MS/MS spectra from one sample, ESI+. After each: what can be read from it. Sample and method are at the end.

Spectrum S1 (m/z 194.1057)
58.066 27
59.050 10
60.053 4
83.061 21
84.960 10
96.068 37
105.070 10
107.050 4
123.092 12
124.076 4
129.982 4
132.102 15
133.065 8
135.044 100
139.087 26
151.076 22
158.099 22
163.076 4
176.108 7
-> By mass alone: 151.076 C9H11O2+, 139.087 C7H11N2O+, 123.092 C7H11N2+, 83.061 C4H7N2+, 59.050 C3H7O+, 58.066 C3H8N+. No confident formula. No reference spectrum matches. Eluted at 10.3 min.

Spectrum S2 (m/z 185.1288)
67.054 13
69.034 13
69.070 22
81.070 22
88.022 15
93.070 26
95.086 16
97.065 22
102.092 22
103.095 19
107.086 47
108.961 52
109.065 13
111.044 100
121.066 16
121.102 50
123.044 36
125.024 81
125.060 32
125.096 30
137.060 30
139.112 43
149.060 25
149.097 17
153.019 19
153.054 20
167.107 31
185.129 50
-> Ion formula probably C9H17N2O2+. The call may need more than this one scan. Eluted at 10.3 min.

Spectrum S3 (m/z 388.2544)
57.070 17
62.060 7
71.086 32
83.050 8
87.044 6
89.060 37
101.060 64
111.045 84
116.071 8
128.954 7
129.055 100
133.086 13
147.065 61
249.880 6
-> Reads as magnesium adduct ion (MgC18H38NO6+). Confidence 0.58. Eluted at 10.3 min.

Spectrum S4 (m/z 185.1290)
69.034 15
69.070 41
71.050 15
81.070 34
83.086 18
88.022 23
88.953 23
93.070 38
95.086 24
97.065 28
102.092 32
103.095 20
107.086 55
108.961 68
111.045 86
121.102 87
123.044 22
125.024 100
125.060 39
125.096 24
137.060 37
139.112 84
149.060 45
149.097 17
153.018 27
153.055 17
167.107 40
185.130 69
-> Ion formula probably C9H17N2O2+. The call may need more than this one scan. Eluted at 10.4 min.

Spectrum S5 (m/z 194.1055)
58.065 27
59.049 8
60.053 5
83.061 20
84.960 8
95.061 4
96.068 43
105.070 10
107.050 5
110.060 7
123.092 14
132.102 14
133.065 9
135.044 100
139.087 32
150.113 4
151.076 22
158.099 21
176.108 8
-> By mass alone: 139.087 C7H11N2O+, 123.092 C7H11N2+, 83.061 C4H7N2+, 59.049 C3H7O+, 58.065 C3H8N+. No confident formula. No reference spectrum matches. Eluted at 10.4 min.

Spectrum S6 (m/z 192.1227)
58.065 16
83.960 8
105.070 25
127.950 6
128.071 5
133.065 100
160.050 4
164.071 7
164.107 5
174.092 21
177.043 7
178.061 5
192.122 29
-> By mass alone: 58.065 C3H8N+. No confident formula. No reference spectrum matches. Eluted at 10.4 min.

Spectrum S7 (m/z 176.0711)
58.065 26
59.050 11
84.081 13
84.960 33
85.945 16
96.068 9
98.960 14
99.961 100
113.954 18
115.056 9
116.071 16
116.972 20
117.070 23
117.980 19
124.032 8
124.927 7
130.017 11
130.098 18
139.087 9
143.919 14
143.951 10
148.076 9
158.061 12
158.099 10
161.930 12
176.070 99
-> Ion formula probably C10H10NO2+. This scan alone may not settle the call. Eluted at 10.4 min.

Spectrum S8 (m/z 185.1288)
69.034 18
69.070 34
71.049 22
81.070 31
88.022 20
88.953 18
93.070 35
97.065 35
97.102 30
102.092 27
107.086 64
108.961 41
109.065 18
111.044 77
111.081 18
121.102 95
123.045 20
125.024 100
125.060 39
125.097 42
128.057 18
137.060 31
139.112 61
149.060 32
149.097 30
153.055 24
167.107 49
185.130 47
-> Ion formula probably C9H17N2O2+. The call may need more than this one scan. Confidence 0.74. Eluted at 10.5 min.
Peak assignments: 69.034: C4H5O+ | 69.070: C5H9+ | 71.049: C4H7O+ | 81.070: C6H9+ | 93.070: C7H9+ loss of C2H8N2O2 | 97.065: C6H9O+ loss of C3H8N2O | 97.102: C7H13+ loss of C2H4N2O2 | 102.092: C5H12NO+ loss of C4H5NO | 107.086: C8H11+ loss of CH6N2O2 | 109.065: C7H9O+ loss of C2H8N2O | 111.044: C6H7O2+ loss of C3H10N2 | 111.081: C7H11O+ loss of C2H6N2O | 125.060: C7H9O2+ loss of C2H8N2 | 125.097: C8H13O+ loss of CH4N2O | 185.130: precursor

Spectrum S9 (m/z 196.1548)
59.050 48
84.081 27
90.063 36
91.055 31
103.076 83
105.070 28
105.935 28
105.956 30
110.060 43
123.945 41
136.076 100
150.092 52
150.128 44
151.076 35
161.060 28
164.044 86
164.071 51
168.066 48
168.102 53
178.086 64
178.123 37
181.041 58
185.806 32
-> Ion formula probably C8H22NO4+. The call may need more than this one scan. Eluted at 10.5 min.

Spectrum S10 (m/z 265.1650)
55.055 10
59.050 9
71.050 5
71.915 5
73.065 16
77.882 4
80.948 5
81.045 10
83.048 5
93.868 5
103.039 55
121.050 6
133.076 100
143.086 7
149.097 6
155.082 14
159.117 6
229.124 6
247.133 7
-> Composition C12H25O6+; not identified further. This scan alone may not settle the call. Some main peaks are unassigned, so the spectrum may be mixed. Eluted at 10.6 min.

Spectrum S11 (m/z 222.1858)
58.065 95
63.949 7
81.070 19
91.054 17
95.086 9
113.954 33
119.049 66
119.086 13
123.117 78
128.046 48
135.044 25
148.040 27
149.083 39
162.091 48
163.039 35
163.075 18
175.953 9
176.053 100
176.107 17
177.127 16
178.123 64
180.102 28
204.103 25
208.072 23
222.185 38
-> Composition C14H24NO+; not identified further. Eluted at 10.6 min.

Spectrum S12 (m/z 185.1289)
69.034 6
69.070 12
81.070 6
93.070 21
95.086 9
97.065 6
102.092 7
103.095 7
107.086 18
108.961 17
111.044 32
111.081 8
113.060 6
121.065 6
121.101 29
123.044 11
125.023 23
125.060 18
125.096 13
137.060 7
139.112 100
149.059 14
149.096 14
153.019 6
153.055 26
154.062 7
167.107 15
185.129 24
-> Ion formula probably C9H17N2O2+. The call may need more than this one scan. Eluted at 10.6 min.

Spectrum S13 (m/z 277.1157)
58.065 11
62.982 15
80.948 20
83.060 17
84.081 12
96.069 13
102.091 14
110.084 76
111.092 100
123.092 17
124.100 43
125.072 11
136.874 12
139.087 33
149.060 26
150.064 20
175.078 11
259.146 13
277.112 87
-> By mass alone: 139.087 C7H11N2O+, 125.072 C6H9N2O+, 123.092 C7H11N2+, 111.092 C6H11N2+, 102.091 C5H12NO+, 84.081 C5H10N+, 83.060 C4H7N2+, 58.065 C3H8N+. No confident formula. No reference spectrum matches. Eluted at 10.6 min.

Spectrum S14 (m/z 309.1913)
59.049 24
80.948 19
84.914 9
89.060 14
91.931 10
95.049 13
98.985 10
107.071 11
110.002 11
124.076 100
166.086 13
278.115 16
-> Composition C14H29O7+; not identified further. This scan alone may not settle the call. Eluted at 10.7 min.

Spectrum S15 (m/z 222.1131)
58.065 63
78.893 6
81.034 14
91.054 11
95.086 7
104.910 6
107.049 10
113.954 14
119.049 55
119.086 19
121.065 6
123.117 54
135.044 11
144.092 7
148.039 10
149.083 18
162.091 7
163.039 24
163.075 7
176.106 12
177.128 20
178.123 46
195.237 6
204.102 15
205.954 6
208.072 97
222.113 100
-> C12H16NO3+; most likely C12H15NO3 as [M+H]+. No structure assigned. Confidence 0.75. Eluted at 10.7 min.
Peak assignments: 58.065: C3H8N+ | 81.034: C5H5O+ | 91.054: C7H7+ | 95.086: C7H11+ | 107.049: C7H7O+ | 119.049: C8H7O+ | 119.086: C9H11+ | 121.065: C8H9O+ | 123.117: C9H15+ loss of C3HNO3 | 135.044: C8H7O2+ loss of C4H9NO | 148.039: C8H6NO2+ loss of C4H10O | 149.083: C9H11NO+• | 162.091: C10H12NO+ loss of C2H4O2 | 163.039: C9H7O3+ loss of C3H9N | 163.075: C10H11O2+ loss of C2H5NO | 178.123: C11H16NO+ loss of CO2 | 204.102: C12H14NO2+ loss of H2O | 222.113: precursor

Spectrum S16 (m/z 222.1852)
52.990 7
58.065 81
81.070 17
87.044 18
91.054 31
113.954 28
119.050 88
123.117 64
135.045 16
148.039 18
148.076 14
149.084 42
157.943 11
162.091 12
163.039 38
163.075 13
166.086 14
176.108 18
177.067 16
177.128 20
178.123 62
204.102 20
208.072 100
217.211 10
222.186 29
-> Composition C14H24NO+; not identified further. Eluted at 10.7 min.

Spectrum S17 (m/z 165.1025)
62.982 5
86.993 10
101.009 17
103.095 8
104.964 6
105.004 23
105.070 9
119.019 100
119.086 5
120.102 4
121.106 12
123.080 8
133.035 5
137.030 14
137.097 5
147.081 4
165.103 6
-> Ion formula probably C9H13N2O+. The call may need more than this one scan. Some main peaks are unassigned, so the spectrum may be mixed. Eluted at 10.8 min.

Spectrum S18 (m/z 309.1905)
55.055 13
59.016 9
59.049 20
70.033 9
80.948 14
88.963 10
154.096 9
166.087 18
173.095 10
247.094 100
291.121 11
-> Ion formula probably C14H29O7+. This scan alone may not settle the call. Eluted at 10.8 min.

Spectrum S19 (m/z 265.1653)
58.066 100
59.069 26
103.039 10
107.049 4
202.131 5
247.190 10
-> Ion formula probably C12H25O6+. This scan alone may not settle the call. Some main peaks are unassigned, so the spectrum may be mixed. Eluted at 10.8 min.

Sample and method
Mass spectrometer: Q Exactive
Preparation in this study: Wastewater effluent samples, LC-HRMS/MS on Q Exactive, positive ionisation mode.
Material: wastewater effluent
Method: positive mode LC-MS/MS Q Exactive
Dataset: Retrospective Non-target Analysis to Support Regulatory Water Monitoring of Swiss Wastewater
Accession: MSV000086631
